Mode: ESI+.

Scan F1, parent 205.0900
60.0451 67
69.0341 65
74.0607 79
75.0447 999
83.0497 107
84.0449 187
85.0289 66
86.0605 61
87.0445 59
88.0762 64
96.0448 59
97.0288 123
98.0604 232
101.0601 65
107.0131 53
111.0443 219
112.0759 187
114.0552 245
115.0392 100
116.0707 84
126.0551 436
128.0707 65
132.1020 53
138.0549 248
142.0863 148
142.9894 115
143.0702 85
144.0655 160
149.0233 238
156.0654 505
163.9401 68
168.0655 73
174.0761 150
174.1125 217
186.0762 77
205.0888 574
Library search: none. No formula scored well. Low-mass fragments fit 115.0392 C5H7O3+, 101.0601 C5H9O2+, 87.0445 C4H7O2+, 85.0289 C4H5O2+, 83.0497 C5H7O+, 75.0447 C3H7O2+, 69.0341 C4H5O+. Elutes at 1.6 min.

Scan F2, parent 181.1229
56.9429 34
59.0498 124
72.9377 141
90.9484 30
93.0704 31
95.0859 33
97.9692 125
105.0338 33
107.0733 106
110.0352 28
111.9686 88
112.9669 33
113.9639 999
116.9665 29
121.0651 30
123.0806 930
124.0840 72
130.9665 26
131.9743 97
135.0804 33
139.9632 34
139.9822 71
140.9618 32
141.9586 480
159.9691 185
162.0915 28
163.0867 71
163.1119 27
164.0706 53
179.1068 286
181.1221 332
Best ion formula, uncertain: C11H17O2+. The call may need more than this one scan. Elutes at 1.6 min.

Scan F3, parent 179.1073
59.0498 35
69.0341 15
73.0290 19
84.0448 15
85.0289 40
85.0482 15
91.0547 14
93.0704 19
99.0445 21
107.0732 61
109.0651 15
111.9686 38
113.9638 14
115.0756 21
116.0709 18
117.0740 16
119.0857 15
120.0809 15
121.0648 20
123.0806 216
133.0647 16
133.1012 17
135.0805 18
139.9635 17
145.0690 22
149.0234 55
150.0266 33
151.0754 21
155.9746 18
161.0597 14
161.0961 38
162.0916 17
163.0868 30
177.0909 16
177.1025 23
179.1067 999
Likely formula C11H14O2 ([M+H]+, ion C11H15O2+). Elutes at 1.6 min.
Assigned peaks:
  179.1067 C11H15O2+ precursor
  161.0961 C11H13O+
  151.0754 C9H11O2+
  135.0805 C9H11O+
  133.1012 C10H13+
  133.0647 C9H9O+
  123.0806 C8H11O+
  121.0648 C8H9O+
  119.0857 C9H11+
  115.0756 C6H11O2+
  109.0651 C7H9O+
  99.0445 C5H7O2+
  93.0704 C7H9+
  91.0547 C7H7+
  85.0289 C4H5O2+
  73.0290 C3H5O2+
  69.0341 C4H5O+
  59.0498 C3H7O+

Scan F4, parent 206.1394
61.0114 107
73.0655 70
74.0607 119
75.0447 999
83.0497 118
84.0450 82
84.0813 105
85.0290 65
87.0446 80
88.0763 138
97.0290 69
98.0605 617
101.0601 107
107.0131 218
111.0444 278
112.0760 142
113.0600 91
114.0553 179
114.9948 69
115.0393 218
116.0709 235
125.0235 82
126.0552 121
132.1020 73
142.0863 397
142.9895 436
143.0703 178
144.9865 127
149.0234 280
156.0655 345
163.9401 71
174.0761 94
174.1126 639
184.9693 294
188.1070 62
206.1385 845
Likely formula C9H19NO4 ([M+H]+, ion C9H20NO4+). Elutes at 1.6 min.
Assigned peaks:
  206.1385 C9H20NO4+ precursor
  174.1126 C8H16NO3+
  143.0703 C7H11O3+
  142.0863 C7H12NO2+
  132.1020 C6H14NO2+
  126.0552 C6H8NO2+
  116.0709 C5H10NO2+
  113.0600 C6H9O2+
  112.0760 C6H10NO+
  111.0444 C6H7O2+
  101.0601 C5H9O2+
  98.0605 C5H8NO+
  97.0290 C5H5O2+
  88.0763 C4H10NO+
  87.0446 C4H7O2+
  85.0290 C4H5O2+
  84.0813 C5H10N+
  84.0450 C4H6NO+
  83.0497 C5H7O+
  75.0447 C3H7O2+
  74.0607 C3H8NO+
  73.0655 C4H9O+

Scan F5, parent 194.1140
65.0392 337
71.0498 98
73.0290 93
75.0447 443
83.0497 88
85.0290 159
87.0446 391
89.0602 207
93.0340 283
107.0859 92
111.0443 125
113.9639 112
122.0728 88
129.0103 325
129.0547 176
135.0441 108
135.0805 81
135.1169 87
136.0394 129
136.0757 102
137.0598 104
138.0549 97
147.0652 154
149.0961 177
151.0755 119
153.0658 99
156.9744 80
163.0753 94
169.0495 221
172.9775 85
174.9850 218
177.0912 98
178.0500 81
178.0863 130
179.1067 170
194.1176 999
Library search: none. No formula scored well. Low-mass fragments fit 135.1169 C10H15+, 89.0602 C4H9O2+, 87.0446 C4H7O2+, 85.0290 C4H5O2+, 83.0497 C5H7O+, 75.0447 C3H7O2+, 73.0290 C3H5O2+, 71.0498 C4H7O+. Often a marker: 89.0602 (polyethylene glycol unit); isomers are possible. Elutes at 1.6 min.

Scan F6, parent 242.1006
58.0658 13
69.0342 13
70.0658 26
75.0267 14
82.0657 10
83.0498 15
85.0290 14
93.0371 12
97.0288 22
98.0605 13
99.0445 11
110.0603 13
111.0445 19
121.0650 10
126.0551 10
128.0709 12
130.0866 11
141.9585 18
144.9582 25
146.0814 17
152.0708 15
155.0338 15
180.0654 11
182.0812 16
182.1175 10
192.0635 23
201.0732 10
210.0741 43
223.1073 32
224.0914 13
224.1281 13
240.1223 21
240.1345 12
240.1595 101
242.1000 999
Likely formula C9H17NO5 ([M+Na]+, ion C9H17NNaO5+). Another ion of the same compound would help confirm this. Elutes at 1.6 min.
Assigned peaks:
  242.1000 C9H17NNaO5+ precursor
  210.0741 C8H13NNaO4+
  201.0732 C7H14NaO5+
  182.0812 C9H12NO3+
  155.0338 C7H7O4+
  152.0708 C8H10NO2+
  146.0814 C6H12NO3+
  130.0866 C6H12NO2+
  128.0709 C6H10NO2+
  126.0551 C6H8NO2+
  121.0650 C8H9O+
  111.0445 C6H7O2+
  110.0603 C6H8NO+
  99.0445 C5H7O2+
  98.0605 C5H8NO+
  97.0288 C5H5O2+
  85.0290 C4H5O2+
  83.0498 C5H7O+
  82.0657 C5H8N+
  70.0658 C4H8N+
  69.0342 C4H5O+
  58.0658 C3H8N+

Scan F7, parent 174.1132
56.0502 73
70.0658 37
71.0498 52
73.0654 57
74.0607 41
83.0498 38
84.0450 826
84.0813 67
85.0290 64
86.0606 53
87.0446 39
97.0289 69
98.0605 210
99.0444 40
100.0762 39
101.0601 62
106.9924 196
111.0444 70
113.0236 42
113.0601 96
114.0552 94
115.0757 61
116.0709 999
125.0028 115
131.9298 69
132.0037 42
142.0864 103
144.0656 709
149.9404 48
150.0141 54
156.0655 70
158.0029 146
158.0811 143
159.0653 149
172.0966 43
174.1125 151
Likely formula C8H15NO3 ([M+H]+, ion C8H16NO3+). Elutes at 1.7 min.
Assigned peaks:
  174.1125 C8H16NO3+ precursor
  158.0811 C7H12NO3+
  144.0656 C6H10NO3+
  142.0864 C7H12NO2+
  116.0709 C5H10NO2+
  115.0757 C6H11O2+
  114.0552 C5H8NO2+
  113.0601 C6H9O2+
  111.0444 C6H7O2+
  101.0601 C5H9O2+
  98.0605 C5H8NO+
  97.0289 C5H5O2+
  86.0606 C4H8NO+
  85.0290 C4H5O2+
  84.0813 C5H10N+
  84.0450 C4H6NO+
  74.0607 C3H8NO+
  73.0654 C4H9O+
  71.0498 C4H7O+
  56.0502 C3H6N+

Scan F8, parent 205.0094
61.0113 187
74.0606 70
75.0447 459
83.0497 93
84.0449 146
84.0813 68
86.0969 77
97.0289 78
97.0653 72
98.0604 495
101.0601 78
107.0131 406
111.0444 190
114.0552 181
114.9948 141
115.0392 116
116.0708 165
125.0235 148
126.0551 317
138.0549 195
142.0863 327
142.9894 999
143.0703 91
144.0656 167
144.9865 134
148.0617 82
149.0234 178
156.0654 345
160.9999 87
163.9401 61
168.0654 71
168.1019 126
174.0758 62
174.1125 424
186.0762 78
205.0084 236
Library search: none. No formula scored well. Low-mass fragments fit 97.0289 C5H5O2+. Elutes at 1.7 min.

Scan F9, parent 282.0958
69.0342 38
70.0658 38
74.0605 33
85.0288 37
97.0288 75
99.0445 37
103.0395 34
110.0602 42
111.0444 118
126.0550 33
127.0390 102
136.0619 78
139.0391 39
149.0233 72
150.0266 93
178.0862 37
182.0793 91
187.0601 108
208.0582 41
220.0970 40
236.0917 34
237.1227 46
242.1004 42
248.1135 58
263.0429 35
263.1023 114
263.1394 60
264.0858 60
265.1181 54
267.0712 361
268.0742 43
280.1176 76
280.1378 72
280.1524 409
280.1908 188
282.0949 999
The ion is C11H17NNaO6+. Another ion of the same compound would help confirm this. Elutes at 1.8 min.

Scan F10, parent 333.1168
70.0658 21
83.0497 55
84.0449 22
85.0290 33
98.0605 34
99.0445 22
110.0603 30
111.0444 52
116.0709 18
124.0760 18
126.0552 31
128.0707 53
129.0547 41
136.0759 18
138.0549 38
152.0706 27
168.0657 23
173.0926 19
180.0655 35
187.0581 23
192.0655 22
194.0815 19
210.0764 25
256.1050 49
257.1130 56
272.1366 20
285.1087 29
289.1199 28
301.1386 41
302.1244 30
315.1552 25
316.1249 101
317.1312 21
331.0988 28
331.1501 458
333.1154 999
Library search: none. No formula scored well. Low-mass fragments fit 111.0444 C6H7O2+, 98.0605 C5H8NO+, 85.0290 C4H5O2+, 83.0497 C5H7O+. Elutes at 1.8 min.

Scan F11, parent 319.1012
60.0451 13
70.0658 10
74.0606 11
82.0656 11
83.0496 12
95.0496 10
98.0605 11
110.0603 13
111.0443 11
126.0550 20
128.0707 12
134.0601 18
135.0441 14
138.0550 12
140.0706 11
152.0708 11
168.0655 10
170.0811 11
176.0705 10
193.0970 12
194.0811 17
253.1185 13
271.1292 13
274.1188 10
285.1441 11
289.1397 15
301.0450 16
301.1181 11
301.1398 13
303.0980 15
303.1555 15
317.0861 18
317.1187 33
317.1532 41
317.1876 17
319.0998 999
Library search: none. No formula scored well. Low-mass fragments fit 98.0605 C5H8NO+, 95.0496 C6H7O+, 83.0496 C5H7O+, 82.0656 C5H8N+, 74.0606 C3H8NO+, 70.0658 C4H8N+, 60.0451 C2H6NO+. Often a marker: 70.0658 (proline immonium); isomers are possible. Elutes at 1.8 min.

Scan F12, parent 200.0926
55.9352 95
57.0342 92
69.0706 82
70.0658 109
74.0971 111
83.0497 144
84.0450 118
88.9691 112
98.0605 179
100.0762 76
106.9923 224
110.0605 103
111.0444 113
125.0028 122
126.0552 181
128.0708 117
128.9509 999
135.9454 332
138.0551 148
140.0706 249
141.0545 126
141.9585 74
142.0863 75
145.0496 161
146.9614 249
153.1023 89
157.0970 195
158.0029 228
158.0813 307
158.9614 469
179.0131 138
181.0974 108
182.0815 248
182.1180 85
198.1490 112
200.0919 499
The ion is C9H14NO4+. Another ion of the same compound would help confirm this. Elutes at 1.8 min.

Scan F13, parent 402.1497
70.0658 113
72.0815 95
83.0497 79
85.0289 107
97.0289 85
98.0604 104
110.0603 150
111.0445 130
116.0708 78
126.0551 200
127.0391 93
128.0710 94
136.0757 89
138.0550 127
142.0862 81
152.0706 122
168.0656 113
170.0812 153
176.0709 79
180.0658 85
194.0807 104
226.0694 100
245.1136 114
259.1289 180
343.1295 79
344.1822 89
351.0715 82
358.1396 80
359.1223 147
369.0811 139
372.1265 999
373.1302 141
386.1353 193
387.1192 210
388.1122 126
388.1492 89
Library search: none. Ranked ion formulas (unconfirmed): C14H25N3NaO9+ (score 0.13, explains 67%). Low-mass fragments fit 116.0708 C5H10NO2+, 111.0445 C6H7O2+, 98.0604 C5H8NO+, 97.0289 C5H5O2+, 85.0289 C4H5O2+, 83.0497 C5H7O+, 72.0815 C4H10N+, 70.0658 C4H8N+. Elutes at 1.9 min.

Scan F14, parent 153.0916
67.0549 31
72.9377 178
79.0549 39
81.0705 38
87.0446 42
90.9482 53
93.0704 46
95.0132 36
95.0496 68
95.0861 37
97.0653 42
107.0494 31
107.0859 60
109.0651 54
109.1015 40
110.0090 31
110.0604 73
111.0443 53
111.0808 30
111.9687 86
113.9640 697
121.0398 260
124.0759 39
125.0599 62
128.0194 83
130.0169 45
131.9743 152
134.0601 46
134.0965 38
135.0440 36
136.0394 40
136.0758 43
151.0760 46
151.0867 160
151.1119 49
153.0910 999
Likely formula C9H12O2 ([M+H]+, ion C9H13O2+). Elutes at 1.9 min.

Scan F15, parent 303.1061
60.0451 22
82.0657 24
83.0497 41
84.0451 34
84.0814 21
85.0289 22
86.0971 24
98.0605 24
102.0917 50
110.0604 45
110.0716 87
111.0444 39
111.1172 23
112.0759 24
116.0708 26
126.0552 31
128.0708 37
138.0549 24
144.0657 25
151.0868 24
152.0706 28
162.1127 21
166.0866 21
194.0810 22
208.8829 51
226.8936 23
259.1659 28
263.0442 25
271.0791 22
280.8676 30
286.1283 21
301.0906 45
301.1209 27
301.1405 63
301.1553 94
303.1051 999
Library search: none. No formula scored well. Mass differences fit CH4O to 271.0791. Low-mass fragments fit 144.0657 C6H10NO3+, 116.0708 C5H10NO2+, 111.1172 C8H15+, 110.0716 C5H8N3+, 102.0917 C5H12NO+, 98.0605 C5H8NO+, 86.0971 C5H12N+, 85.0289 C4H5O2+, 84.0814 C5H10N+, 84.0451 C4H6NO+, 83.0497 C5H7O+, 82.0657 C5H8N+, 60.0451 C2H6NO+. Often a marker: 110.0716 (histidine immonium), 86.0971 (leucine or isoleucine immonium), 84.0814 (lysine or pipecolate immonium); isomers are possible. Elutes at 1.9 min.

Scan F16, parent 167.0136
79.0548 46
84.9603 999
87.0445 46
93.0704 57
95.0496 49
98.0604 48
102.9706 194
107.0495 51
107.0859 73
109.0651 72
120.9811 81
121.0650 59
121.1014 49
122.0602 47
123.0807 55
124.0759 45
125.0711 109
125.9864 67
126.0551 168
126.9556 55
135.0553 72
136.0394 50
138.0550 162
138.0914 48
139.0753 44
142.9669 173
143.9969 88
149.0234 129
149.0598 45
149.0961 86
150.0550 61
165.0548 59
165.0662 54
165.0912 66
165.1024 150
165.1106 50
Reads as inorganic or metal-containing ion. A better scan would help confirm this. Elutes at 2.0 min.

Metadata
Listed for the study as a whole: Synechococcus, environmental samples
Acquired on: Q Exactive HF-X
Preparation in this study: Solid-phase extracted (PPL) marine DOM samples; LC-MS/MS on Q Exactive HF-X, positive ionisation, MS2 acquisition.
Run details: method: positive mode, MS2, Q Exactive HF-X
Dataset: DOM Interlab-LCMS 2021 - lab 18
